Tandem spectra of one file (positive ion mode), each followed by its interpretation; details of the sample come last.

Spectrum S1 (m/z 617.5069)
617.5085 469 C39H69O5+ precursor
543.4737 295 C36H63O3+ (C3H6O2 lost)
525.4626 443 C36H61O2+ (C3H8O3 lost)
261.2189 235 C18H29O+
163.1469 274 C12H19+
161.1312 253 C12H17+
149.1313 406 C11H17+
147.1156 264 C11H15+
145.1001 278 C11H13+
137.1314 256 C10H17+
135.1157 538 C10H15+
133.1002 342 C10H13+
131.0846 250 C10H11+
123.1160 385 C9H15+
121.1003 573 C9H13+
119.0848 366 C9H11+
109.1004 695 C8H13+
107.0848 401 C8H11+
105.0692 228 C8H9+
97.1005 305 C7H13+
95.0849 999 C7H11+
93.0693 349 C7H9+
-> Best ion formula, uncertain: C39H69O5+. (p = 0.70). Elutes at 56.9 min.

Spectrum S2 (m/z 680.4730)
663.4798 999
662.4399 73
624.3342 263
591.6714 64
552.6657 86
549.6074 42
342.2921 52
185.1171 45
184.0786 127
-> Best ion formula, uncertain: C42H67NO4P+. Another ion of the same compound would help confirm this. Elutes at 58.0 min.

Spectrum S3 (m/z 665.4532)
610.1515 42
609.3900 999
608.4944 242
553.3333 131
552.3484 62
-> Best ion formula, uncertain: C42H64O4P+. The selected precursor is its M+2 isotope peak. Elutes at 58.0 min.

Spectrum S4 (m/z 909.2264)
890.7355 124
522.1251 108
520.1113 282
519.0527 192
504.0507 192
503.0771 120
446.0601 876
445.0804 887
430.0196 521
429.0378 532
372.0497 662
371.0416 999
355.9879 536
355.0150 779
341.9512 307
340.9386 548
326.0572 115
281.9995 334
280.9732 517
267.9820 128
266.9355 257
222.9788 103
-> Likely siloxane background ion. A better scan would help confirm this. (p = 0.93). Elutes at 58.4 min.

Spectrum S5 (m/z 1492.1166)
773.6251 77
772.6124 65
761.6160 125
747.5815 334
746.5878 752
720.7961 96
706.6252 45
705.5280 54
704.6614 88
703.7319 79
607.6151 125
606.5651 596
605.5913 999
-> Best ion formula, uncertain: C82H161N2O16P2+. Another ion of the same compound would help confirm this. Some main peaks are unassigned, so the spectrum may be mixed. Elutes at 58.5 min.

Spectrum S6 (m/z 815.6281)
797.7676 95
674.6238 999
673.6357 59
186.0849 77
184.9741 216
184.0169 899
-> Best ion formula, uncertain: C46H89NO8P+. The selected precursor is its M+1 isotope peak. Elutes at 58.6 min.

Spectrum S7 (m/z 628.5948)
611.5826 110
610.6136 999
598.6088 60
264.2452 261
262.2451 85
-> Composition C42H78NO2+; not identified further. A better scan would help confirm this. Some main peaks are unassigned, so the spectrum may be mixed. Elutes at 58.7 min.

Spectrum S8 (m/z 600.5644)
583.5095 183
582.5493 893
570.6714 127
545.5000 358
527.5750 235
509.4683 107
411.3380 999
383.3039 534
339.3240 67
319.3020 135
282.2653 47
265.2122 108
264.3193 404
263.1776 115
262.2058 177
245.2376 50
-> Best ion formula, uncertain: C40H74NO2+. A better scan would help confirm this. Some main peaks are unassigned, so the spectrum may be mixed. Elutes at 58.9 min.

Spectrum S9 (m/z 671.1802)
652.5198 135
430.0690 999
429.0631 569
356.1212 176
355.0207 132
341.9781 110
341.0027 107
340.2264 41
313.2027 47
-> Likely siloxane background ion. A better scan would help confirm this. (p = 0.93). Elutes at 59.4 min.

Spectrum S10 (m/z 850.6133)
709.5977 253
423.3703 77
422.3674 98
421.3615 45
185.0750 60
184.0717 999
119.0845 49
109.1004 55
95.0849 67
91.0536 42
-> Losses from the precursor: C2H8NO4P to 709.5977. By mass alone: 109.1004 C8H13+, 95.0849 C7H11+. No confident formula. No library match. Elutes at 59.7 min.

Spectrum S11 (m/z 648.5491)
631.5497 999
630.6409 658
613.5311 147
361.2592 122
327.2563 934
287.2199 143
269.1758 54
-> Best ion formula, uncertain: C40H74NO5+. Elutes at 59.7 min.

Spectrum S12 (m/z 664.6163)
646.6075 840 C42H80NO3+ (H2O lost)
628.5971 270 C42H78NO2+ (2 H2O lost)
552.3269 200
551.3226 55
496.2655 495
495.2622 221
440.2032 114
439.1996 51
347.3279 84 C24H43O+
318.2975 306 C18H40NO3+
300.2872 999 C18H38NO2+
282.2767 998 C18H36NO+
270.2770 53 C17H36NO+
265.2503 254 C18H33O+
264.2663 667 C18H34N+
252.2665 92 C17H34N+
184.0717 126 C9H12O4+•
135.1159 54 C10H15+
123.1157 58 C9H15+
121.1004 60 C9H13+
109.1004 95 C8H13+
95.0849 138 C7H11+
-> A weak lead: Cer 42:2;O3, C42H81NO4, [M+H]+. (p = 0.64). Elutes at 60.1 min.

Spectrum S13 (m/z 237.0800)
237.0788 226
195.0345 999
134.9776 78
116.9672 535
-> Reads as calcium adduct ion (CaC8H21O3S+). (p = 0.93). Elutes at 60.2 min.

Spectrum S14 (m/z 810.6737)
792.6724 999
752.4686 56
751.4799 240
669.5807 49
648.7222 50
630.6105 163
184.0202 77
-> Best ion formula, uncertain: C48H92NO8+. Elutes at 60.6 min.

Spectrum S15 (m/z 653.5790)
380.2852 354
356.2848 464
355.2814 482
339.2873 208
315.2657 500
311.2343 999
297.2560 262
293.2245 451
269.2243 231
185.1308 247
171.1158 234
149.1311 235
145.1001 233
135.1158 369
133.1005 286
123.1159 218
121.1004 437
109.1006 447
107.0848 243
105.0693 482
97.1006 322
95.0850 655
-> By mass alone: 171.1158 C13H15+, 149.1311 C11H17+, 145.1001 C11H13+, 135.1158 C10H15+, 133.1005 C10H13+, 123.1159 C9H15+, 121.1004 C9H13+, 109.1006 C8H13+, 107.0848 C8H11+, 105.0693 C8H9+, 97.1006 C7H13+, 95.0850 C7H11+. Tentative formulas, best first: C39H77N2O5+ (90% of fragment height). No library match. Elutes at 60.7 min.

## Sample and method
Source: Mus musculus
Preparation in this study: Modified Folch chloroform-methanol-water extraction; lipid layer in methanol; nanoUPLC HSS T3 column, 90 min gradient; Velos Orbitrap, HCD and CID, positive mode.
Strain: C57BL/6J
Method: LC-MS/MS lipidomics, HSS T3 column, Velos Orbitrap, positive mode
Material: lung
Data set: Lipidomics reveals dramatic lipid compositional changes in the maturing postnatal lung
